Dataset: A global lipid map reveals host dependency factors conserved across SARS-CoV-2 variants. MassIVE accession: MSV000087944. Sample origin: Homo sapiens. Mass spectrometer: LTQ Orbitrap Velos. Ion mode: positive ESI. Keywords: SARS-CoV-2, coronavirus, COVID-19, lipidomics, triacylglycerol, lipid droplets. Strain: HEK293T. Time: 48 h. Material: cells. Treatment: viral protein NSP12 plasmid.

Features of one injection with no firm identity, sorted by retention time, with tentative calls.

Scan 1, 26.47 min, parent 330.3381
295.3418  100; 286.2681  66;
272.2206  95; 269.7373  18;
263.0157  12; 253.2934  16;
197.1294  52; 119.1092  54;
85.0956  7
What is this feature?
Ion formula probably C20H44NO2+. Some main peaks are unassigned, so the spectrum may be mixed.

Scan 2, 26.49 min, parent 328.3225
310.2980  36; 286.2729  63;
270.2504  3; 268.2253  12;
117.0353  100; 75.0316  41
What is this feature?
Ion formula probably C20H42NO2+. Some main peaks are unassigned, so the spectrum may be mixed.

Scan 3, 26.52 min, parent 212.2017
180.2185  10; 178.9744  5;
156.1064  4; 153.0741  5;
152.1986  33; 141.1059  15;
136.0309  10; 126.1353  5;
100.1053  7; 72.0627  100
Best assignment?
Ion formula probably C13H26NO+. A better scan would help confirm this. Some main peaks are unassigned, so the spectrum may be mixed.

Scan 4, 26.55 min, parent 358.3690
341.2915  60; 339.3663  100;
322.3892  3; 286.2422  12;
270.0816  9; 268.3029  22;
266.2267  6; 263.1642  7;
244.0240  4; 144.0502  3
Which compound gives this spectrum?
Ion formula probably C22H48NO2+. Some main peaks are unassigned, so the spectrum may be mixed.

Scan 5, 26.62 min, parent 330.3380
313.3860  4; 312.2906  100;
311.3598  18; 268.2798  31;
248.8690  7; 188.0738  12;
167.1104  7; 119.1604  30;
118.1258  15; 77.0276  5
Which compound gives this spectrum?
Ion formula probably C20H44NO2+. Some main peaks are unassigned, so the spectrum may be mixed.

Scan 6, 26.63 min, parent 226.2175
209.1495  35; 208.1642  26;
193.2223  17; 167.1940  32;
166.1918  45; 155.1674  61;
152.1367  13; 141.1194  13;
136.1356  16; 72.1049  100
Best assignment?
Ion formula probably C14H28NO+. A better scan would help confirm this. Some main peaks are unassigned, so the spectrum may be mixed.

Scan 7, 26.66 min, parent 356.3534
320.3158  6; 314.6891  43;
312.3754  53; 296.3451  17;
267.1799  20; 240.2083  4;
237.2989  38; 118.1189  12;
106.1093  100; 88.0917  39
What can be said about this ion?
Composition C22H46NO2+; not identified further.

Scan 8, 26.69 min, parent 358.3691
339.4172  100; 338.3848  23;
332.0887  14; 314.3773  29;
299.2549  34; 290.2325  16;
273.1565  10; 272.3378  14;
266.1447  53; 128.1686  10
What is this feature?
Ion formula probably C22H48NO2+.

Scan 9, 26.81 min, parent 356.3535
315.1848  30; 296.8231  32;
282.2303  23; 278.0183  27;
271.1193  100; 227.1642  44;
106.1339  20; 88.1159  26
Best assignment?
Composition C22H46NO2+; not identified further. Some main peaks are unassigned, so the spectrum may be mixed.

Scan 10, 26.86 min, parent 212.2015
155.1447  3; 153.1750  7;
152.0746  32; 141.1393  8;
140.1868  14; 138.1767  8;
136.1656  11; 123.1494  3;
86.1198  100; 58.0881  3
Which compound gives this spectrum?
Ion formula probably C13H26NO+. Some main peaks are unassigned, so the spectrum may be mixed.

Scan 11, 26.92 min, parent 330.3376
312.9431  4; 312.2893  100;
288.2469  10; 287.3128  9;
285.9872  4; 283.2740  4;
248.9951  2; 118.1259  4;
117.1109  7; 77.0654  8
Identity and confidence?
Ion formula probably C20H44NO2+. Some main peaks are unassigned, so the spectrum may be mixed.

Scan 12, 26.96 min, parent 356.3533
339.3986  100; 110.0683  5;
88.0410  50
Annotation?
Composition C22H46NO2+; not identified further. Some main peaks are unassigned, so the spectrum may be mixed.

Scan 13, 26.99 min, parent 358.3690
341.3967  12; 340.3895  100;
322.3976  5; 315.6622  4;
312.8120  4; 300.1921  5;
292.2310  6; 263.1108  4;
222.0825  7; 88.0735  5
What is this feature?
Ion formula probably C22H48NO2+. A better scan would help confirm this.

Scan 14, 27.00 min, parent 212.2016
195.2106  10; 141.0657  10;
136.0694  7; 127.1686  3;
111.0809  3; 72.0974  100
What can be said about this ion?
Ion formula probably C13H26NO+. Some main peaks are unassigned, so the spectrum may be mixed.

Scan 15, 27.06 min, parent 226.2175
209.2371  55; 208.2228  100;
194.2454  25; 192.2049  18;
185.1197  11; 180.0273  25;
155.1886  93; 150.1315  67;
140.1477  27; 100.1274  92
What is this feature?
Ion formula probably C14H28NO+. A better scan would help confirm this. Some main peaks are unassigned, so the spectrum may be mixed.

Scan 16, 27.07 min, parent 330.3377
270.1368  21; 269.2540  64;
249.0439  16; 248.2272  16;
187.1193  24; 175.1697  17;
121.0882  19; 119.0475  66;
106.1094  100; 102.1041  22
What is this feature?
Ion formula probably C20H44NO2+. Some main peaks are unassigned, so the spectrum may be mixed.

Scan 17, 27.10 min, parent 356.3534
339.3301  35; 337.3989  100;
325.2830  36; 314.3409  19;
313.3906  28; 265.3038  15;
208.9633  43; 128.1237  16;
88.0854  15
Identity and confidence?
Ion formula probably C22H46NO2+.

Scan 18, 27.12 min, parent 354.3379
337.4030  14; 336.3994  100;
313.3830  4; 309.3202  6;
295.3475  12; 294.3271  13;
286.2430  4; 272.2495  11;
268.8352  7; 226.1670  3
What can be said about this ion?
Ion formula probably C22H44NO2+. Some main peaks are unassigned, so the spectrum may be mixed.

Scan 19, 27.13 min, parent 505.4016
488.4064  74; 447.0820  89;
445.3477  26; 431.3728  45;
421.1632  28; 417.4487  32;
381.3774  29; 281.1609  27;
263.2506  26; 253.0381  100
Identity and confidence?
Ion formula probably C30H53N2O4+. Some main peaks are unassigned, so the spectrum may be mixed.

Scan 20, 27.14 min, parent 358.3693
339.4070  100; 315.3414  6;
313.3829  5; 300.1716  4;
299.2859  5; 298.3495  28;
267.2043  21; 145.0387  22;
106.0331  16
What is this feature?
Composition C22H48NO2+; not identified further.

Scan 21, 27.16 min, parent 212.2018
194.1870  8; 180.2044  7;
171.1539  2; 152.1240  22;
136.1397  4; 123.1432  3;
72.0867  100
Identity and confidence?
Ion formula probably C13H26NO+. A better scan would help confirm this. Some main peaks are unassigned, so the spectrum may be mixed.

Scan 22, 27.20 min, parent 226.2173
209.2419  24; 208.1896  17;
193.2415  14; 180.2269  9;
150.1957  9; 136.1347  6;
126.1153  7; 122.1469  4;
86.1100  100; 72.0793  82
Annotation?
Ion formula probably C14H28NO+. Some main peaks are unassigned, so the spectrum may be mixed.

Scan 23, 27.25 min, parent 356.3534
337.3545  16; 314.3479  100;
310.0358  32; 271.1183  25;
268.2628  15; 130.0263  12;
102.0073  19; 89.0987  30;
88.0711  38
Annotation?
Ion formula probably C22H46NO2+.

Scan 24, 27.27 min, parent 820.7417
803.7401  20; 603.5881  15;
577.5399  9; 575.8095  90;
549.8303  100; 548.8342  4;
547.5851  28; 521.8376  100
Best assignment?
Composition C51H98NO6+; not identified further. A better scan would help confirm this. Some main peaks are unassigned, so the spectrum may be mixed.

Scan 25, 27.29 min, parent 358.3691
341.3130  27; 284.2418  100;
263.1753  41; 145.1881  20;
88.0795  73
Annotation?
Composition C22H48NO2+; not identified further.

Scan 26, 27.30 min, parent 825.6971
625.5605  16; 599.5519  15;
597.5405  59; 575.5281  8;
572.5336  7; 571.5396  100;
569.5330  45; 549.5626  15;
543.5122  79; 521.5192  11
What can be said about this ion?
Composition C51H94NaO6+; not identified further. A better scan would help confirm this.

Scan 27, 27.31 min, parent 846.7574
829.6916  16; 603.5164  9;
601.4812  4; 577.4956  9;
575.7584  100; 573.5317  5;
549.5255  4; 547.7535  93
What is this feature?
Ion formula probably C53H100NO6+. Some main peaks are unassigned, so the spectrum may be mixed.

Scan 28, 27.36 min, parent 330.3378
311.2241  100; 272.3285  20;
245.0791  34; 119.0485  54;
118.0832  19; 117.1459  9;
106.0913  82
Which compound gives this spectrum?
Ion formula probably C20H44NO2+. Some main peaks are unassigned, so the spectrum may be mixed.

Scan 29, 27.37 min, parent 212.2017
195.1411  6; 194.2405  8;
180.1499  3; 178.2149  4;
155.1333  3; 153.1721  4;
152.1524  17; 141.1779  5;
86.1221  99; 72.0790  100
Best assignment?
Ion formula probably C13H26NO+. A better scan would help confirm this. Some main peaks are unassigned, so the spectrum may be mixed.

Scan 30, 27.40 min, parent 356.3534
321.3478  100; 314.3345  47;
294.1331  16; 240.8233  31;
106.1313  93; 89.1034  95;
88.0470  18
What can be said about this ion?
Composition C22H46NO2+; not identified further. Some main peaks are unassigned, so the spectrum may be mixed.
